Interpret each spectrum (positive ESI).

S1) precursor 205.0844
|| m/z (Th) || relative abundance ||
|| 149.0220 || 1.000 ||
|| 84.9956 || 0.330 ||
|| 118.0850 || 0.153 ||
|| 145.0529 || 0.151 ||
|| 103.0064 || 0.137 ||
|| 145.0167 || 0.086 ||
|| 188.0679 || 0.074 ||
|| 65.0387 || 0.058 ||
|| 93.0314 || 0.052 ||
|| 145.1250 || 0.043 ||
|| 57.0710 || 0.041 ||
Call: Composition C12H13O3+; not identified further. This scan alone may not settle the call. RT = 1.1 min

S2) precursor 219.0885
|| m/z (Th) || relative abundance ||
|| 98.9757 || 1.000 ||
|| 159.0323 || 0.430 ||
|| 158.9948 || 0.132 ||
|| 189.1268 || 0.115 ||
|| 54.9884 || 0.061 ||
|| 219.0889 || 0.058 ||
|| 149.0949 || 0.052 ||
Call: Reads as metal adduct ion. RT = 1.1 min

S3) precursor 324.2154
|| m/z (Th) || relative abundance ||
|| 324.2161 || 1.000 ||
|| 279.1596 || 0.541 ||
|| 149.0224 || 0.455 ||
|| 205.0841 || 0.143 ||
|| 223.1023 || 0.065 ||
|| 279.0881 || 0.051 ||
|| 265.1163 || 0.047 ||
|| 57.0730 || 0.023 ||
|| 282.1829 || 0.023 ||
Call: Best ion formula, uncertain: C18H30NO4+. This scan alone may not settle the call. RT = 1.1 min.
Peaks:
  149.0224 C8H5O3+
  279.1596 C16H23O4+ (loss of C2H7N)
  324.2161 C18H30NO4+ precursor

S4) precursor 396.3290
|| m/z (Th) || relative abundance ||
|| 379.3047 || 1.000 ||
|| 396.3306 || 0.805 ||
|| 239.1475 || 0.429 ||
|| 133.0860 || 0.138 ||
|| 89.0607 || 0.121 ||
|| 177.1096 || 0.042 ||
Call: Tentatively 2-[2-[2-[2-(2-decoxyethoxy)ethoxy]ethoxy]ethoxy]ethanol, CCCCCCCCCCOCCOCCOCCOCCOCCO or a related isomer (C20H42O6, [M+NH4]+). Class: Organooxygen compounds. RT = 1.1 min.
Peaks:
  89.0607 C4H9O2+
  133.0860 C6H13O3+
  239.1475 C10H23O6+
  379.3047 C20H43O6+ (loss of NH3)
  396.3306 C20H46NO6+ precursor
Candidates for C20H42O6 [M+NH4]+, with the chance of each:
  35% 2-[2-[2-[2-(2-decoxyethoxy)ethoxy]ethoxy]ethoxy]ethanol, CCCCCCCCCCOCCOCCOCCOCCOCCO
  11% CC(C)CCCCCCCOCCOCCOCCOCCOCCO
  5% CCCCCCC(C)CCOCCOCCOCCOCCOCCO
  5% CCCCC(C)CCCCOCCOCCOCCOCCOCCO
  5% CCCCCCCC(C)COCCOCCOCCOCCOCCO
  39% something else

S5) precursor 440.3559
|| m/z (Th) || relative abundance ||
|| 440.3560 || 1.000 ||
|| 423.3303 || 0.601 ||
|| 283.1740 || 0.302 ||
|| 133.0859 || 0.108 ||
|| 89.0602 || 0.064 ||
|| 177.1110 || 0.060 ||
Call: Tentatively CCCCCCCCCCOCCOCCOCCOCCOCCOCCO or a related isomer (C22H46O7, [M+NH4]+). RT = 1.1 min.
Peaks:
  89.0602 C4H9O2+
  133.0859 C6H13O3+
  177.1110 C8H17O4+
  283.1740 C12H27O7+
  423.3303 C22H47O7+ (loss of NH3)
  440.3560 C22H50NO7+ precursor
Candidates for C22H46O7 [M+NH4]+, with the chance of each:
  60% CCCCCCCCCCOCCOCCOCCOCCOCCOCCO
  5% CC(C)CCCCCCCOCCOCCOCCOCCOCCOCCO
  3% CCCCCC(CCC)COCCOCCOCCOCCOCCOCCO
  32% something else

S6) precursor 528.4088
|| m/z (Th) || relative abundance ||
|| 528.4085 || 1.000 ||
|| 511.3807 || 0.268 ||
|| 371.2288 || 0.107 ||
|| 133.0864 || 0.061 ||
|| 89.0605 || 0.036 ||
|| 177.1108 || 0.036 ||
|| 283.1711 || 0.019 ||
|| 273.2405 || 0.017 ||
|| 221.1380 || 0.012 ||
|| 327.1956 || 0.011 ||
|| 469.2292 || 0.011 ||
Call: Best ion formula, uncertain: C26H58NO9+. This scan alone may not settle the call. RT = 1.1 min

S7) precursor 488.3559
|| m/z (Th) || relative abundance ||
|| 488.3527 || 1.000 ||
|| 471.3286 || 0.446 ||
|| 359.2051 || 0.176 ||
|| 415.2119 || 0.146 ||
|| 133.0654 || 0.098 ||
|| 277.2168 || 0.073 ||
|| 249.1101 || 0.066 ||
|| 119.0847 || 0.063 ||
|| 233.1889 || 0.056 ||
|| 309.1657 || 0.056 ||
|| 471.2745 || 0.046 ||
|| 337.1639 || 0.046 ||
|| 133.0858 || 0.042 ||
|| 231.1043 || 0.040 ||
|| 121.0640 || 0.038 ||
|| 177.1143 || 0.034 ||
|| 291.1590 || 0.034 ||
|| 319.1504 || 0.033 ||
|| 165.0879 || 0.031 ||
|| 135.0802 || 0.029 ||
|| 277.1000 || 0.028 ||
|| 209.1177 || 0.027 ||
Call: Mass differences fit NH3 to 471.3286. By mass alone: 119.0847 C9H11+. RT = 1.1 min

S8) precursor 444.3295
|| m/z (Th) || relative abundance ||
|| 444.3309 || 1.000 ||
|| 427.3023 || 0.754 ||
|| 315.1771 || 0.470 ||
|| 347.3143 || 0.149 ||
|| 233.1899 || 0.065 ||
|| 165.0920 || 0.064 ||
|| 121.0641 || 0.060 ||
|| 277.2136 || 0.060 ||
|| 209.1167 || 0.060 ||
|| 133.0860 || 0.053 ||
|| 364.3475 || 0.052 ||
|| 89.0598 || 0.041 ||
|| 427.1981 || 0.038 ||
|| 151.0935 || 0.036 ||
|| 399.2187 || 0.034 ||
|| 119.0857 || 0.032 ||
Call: Composition C24H46NO6+; not identified further. This scan alone may not settle the call. RT = 1.2 min

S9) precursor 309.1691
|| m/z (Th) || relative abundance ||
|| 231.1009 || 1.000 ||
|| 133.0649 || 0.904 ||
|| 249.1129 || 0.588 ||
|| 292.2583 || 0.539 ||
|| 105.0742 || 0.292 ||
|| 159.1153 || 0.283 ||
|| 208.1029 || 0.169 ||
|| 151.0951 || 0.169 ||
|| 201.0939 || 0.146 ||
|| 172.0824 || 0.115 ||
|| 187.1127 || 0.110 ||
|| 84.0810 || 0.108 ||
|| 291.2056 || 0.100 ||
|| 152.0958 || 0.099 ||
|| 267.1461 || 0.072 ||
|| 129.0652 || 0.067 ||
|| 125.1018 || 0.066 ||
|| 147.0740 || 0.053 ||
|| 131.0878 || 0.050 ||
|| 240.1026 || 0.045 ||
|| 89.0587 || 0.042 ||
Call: By mass alone: 129.0652 C5H9N2O2+, 84.0810 C5H10N+. RT = 1.2 min

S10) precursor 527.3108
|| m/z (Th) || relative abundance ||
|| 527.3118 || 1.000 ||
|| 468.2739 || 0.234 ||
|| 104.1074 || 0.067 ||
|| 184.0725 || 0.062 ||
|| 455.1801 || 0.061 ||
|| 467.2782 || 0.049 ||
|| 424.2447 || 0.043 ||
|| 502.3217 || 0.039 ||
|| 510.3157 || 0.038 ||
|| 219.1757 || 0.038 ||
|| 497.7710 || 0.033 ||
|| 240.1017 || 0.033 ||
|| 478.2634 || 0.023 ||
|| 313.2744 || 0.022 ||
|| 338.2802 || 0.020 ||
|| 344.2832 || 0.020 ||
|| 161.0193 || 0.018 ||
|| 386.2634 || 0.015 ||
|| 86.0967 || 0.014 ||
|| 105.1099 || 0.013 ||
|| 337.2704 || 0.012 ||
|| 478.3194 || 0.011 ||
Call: Best ion formula, uncertain: C26H49NaO7P+. This ion alone may not settle the call. RT = 1.4 min

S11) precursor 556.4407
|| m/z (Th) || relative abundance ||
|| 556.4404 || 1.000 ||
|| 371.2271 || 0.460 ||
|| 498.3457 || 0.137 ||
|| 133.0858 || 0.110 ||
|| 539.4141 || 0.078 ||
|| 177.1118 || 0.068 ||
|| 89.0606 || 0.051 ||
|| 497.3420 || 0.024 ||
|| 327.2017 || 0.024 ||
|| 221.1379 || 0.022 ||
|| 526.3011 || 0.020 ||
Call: Tentatively Octaethylene glycol monododecyl ether, CCCCCCCCCCCCOCCOCCOCCOCCOCCOCCOCCOCCO or a related isomer (C28H58O9, [M+NH4]+). Class: Organooxygen compounds. RT = 1.5 min.
Peaks:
  89.0606 C4H9O2+
  133.0858 C6H13O3+
  177.1118 C8H17O4+
  221.1379 C10H21O5+
  327.2017 C14H31O8+
  371.2271 C16H35O9+
  539.4141 C28H59O9+ (loss of NH3)
  556.4404 C28H62NO9+ precursor
Candidates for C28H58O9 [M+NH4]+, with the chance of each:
  70% Octaethylene glycol monododecyl ether, CCCCCCCCCCCCOCCOCCOCCOCCOCCOCCOCCOCCO
  30% something else

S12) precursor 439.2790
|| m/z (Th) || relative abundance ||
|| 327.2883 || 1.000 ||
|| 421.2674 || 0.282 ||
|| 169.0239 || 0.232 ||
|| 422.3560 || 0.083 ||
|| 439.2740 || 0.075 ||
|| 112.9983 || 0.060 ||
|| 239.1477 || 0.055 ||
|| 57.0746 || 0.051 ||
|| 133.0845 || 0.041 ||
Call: Likely formula C21H43O7P ([M+H]+, ion C21H44O7P+). RT = 1.6 min.
Peaks:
  327.2883 C20H39O3+
Candidates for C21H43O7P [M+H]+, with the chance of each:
  17% CCCCCCCCCCCCCCCCC(=O)OCC(O)COP(=O)(O)OC (in silico)
  83% something else

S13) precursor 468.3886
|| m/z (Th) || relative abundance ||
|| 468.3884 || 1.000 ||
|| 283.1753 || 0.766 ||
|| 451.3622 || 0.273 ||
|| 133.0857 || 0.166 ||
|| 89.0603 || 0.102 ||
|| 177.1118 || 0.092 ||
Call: Tentatively Hexaethylene glycol monododecyl ether, CCCCCCCCCCCCOCCOCCOCCOCCOCCOCCO or a related isomer (C24H50O7, [M+NH4]+). RT = 1.6 min.
Peaks:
  283.1753 C12H27O7+
  451.3622 C24H51O7+ (loss of NH3)
  468.3884 C24H54NO7+ precursor
Candidates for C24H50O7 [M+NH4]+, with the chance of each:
  27% Hexaethylene glycol monododecyl ether, CCCCCCCCCCCCOCCOCCOCCOCCOCCOCCO
  4% CCCCCCCCCCC(C)OCCOCCOCCOCCOCCOCCO (in silico)
  3% CCCCCCCC(CCCC)OCCOCCOCCOCCOCCOCCO
  66% something else

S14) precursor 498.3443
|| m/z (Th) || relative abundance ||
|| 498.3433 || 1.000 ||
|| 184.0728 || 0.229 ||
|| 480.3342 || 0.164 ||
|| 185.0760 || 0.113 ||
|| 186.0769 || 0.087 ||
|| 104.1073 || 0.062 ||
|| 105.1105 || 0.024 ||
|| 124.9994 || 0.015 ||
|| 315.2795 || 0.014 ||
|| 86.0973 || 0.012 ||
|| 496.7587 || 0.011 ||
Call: Best ion formula, uncertain: C24H51NO7P+. The selected precursor is its M+2 isotope peak. RT = 1.6 min

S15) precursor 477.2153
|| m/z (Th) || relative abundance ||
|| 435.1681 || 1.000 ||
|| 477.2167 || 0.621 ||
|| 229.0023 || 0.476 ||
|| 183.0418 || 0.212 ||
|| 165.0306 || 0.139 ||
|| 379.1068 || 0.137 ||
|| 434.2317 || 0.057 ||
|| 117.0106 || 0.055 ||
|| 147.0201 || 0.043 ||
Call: Best ion formula, uncertain: C22H39O7P2+. RT = 1.7 min.
Peaks:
  147.0201 C5H8O3P+
  165.0306 C5H10O4P+
  229.0023 C5H11O6P2+
  379.1068 C15H25O7P2+ (loss of C7H14)
  435.1681 C19H33O7P2+ (loss of C3H6)
  477.2167 C22H39O7P2+ precursor

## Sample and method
Organism or sample type: Rattus norvegicus
Sample: treatment: 8 weeks exercise training; method: RP LC-QTOF; time: 106 week of age; strain: low responder to training (LRT); sex: Female; material: plasma
Data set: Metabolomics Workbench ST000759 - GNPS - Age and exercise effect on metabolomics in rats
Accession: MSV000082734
